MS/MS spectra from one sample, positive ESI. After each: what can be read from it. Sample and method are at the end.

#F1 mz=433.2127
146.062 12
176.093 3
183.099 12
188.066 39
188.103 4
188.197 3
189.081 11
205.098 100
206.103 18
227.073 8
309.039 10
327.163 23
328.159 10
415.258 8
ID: Ion formula probably C26H29N2O4+. This scan alone may not settle the call. Estimated probability 0.70. RT = 78 s.
Peak assignments: 205.098 C11H13N2O2+

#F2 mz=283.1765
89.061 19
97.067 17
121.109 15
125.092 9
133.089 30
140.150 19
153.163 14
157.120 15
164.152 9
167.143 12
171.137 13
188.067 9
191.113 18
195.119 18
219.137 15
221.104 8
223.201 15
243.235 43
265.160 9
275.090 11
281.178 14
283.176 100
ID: Ion formula C12H27O7+; adduct and structure open. This scan alone may not settle the call. RT = 126 s

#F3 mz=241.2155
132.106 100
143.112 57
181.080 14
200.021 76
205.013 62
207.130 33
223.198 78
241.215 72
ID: Ion formula probably C15H29O2+. Some main peaks are unassigned, so the spectrum may be mixed. RT = 140 s

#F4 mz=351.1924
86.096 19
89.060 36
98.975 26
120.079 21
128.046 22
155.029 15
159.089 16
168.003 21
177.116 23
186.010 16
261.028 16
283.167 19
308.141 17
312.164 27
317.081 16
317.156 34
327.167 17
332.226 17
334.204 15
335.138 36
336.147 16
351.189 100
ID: By mass alone: 89.060 C4H9O2+, 86.096 C5H12N+. Commonly read as 89.060 (polyethylene glycol unit), 86.096 (leucine or isoleucine immonium), though other structures fit. RT = 181 s

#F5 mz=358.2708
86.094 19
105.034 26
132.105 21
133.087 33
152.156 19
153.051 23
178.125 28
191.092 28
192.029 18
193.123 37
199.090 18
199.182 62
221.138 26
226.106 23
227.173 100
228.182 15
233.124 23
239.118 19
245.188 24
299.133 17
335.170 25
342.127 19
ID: Ion formula probably C18H36N3O4+. This scan alone may not settle the call. Some main peaks are unassigned, so the spectrum may be mixed. RT = 183 s

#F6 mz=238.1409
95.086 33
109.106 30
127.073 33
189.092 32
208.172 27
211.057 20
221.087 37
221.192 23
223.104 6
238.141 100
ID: Ion formula probably C11H21NNaO3+. Another ion of the same compound would help confirm this. RT = 221 s

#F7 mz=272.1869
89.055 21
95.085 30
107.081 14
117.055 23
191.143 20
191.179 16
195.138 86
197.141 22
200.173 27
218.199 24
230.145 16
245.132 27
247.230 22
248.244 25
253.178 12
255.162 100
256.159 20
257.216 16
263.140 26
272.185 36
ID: Ion formula probably C14H26NO4+. This scan alone may not settle the call. RT = 270 s

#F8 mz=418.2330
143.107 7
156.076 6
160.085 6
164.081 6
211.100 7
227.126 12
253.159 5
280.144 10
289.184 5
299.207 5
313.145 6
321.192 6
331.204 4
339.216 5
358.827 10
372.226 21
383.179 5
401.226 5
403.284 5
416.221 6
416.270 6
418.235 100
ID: Ion formula probably C22H32N3O5+. Estimated probability 0.69. RT = 273 s.
Peak assignments: 418.235 C22H32N3O5+ precursor | 372.226 C21H30N3O3+ (CH2O2 lost) | 313.145 C19H21O4+ (C3H11N3O lost) | 253.159 C18H21O+ (C4H11N3O4 lost) | 164.081 C8H10N3O+ | 156.076 C6H10N3O2+ | 143.107 C8H15O2+

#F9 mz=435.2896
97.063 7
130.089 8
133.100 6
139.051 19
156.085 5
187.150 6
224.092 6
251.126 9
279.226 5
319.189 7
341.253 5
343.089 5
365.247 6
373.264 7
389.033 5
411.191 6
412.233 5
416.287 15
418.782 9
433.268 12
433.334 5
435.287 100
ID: Not annotated. RT = 287 s

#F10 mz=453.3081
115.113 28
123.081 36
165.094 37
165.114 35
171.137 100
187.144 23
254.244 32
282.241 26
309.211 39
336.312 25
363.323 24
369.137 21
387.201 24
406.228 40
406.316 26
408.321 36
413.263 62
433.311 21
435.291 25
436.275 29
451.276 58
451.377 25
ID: Ion formula probably C22H45O9+. This scan alone may not settle the call. RT = 299 s

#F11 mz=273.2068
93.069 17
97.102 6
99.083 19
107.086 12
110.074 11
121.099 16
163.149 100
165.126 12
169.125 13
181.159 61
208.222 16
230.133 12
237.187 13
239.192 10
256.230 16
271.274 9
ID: Ion formula C15H29O4+; adduct and structure open. This scan alone may not settle the call. Estimated probability 0.93. RT = 324 s.
Peak assignments: 181.159 C12H21O+ (C3H8O3 lost) | 163.149 C12H19+ (C3H10O4 lost) | 107.086 C8H11+ (C7H18O4 lost) | 97.102 C7H13+ (C8H16O4 lost) | 93.069 C7H9+ (C8H20O4 lost)

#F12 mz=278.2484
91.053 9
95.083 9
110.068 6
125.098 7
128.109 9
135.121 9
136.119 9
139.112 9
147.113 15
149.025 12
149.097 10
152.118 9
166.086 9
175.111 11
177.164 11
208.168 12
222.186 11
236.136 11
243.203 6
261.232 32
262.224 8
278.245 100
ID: Losses from the precursor: C4H8 to 222.186. RT = 324 s

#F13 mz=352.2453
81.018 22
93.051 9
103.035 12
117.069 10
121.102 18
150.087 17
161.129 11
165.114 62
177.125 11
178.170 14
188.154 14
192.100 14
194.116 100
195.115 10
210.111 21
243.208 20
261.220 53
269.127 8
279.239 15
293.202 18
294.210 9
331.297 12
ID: Formula candidates: C20H34NO4+ (60% of fragment height). RT = 398 s

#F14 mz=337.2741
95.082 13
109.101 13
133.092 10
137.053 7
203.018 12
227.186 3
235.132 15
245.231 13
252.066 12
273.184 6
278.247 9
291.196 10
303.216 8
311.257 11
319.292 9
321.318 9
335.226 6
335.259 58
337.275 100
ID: Ion formula probably C21H37O3+. RT = 427 s

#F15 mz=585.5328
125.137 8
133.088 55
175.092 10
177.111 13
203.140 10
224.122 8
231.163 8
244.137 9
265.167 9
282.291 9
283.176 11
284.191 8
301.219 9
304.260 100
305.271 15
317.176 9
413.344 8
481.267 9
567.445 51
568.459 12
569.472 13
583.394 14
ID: Ion formula C36H70N2NaO2+; adduct and structure open. This scan alone may not settle the call. Estimated probability 0.92. RT = 438 s.
Peak assignments: 304.260 C18H35NNaO+ | 203.140 C12H20NaO+

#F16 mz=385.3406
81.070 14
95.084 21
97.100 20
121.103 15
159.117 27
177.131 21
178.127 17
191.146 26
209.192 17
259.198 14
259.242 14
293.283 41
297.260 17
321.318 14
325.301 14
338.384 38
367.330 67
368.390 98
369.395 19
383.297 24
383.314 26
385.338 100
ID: Losses from the precursor: H2O to 367.330. By mass alone: 159.117 C12H15+, 97.100 C7H13+, 81.070 C6H9+. RT = 480 s

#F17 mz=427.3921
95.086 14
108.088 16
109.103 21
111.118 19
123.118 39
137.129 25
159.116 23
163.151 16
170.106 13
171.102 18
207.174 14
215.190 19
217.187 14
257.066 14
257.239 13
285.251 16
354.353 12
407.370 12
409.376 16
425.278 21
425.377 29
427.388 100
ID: By mass alone: 111.118 C8H15+, 95.086 C7H11+. RT = 490 s

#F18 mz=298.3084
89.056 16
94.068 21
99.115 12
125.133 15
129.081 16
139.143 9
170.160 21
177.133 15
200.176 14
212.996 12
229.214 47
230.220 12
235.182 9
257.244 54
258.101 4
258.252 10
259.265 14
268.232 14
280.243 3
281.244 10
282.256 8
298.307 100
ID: Ion formula probably C19H40NO+. This scan alone may not settle the call. Some main peaks are unassigned, so the spectrum may be mixed. RT = 498 s

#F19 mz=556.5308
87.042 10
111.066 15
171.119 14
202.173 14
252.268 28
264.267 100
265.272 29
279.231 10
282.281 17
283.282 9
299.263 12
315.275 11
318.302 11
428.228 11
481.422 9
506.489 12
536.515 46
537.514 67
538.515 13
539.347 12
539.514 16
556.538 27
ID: A weak lead: Cer 34:0;O3, C34H69NO4, [M+H]+. Estimated probability 0.60. RT = 570 s.
Peak assignments: 506.489 C33H64NO2+ (CH6O2 lost) | 318.302 C18H40NO3+ | 282.281 C18H36NO+ | 279.231 C18H31O2+ | 264.267 C18H34N+ | 252.268 C17H34N+

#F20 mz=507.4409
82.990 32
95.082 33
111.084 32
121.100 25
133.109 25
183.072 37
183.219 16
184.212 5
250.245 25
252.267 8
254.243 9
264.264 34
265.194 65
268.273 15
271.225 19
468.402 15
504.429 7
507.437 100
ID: Ion formula probably C32H59O4+. RT = 579 s

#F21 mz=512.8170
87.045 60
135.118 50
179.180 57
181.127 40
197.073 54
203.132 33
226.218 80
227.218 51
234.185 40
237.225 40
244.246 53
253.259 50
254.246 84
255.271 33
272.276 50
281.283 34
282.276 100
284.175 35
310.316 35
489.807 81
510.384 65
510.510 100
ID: By mass alone: 135.118 C10H15+, 87.045 C4H7O2+. RT = 583 s

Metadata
Organism: Homo sapiens
Instrument: maXis
Study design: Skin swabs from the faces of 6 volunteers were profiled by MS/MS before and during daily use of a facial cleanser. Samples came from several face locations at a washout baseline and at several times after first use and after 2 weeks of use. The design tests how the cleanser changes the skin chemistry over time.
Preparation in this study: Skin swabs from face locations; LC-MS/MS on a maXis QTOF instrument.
Run details: time: day 14, 4 hours after use; material: facial skin swab; treatment: Colgate facial cleanser
Study: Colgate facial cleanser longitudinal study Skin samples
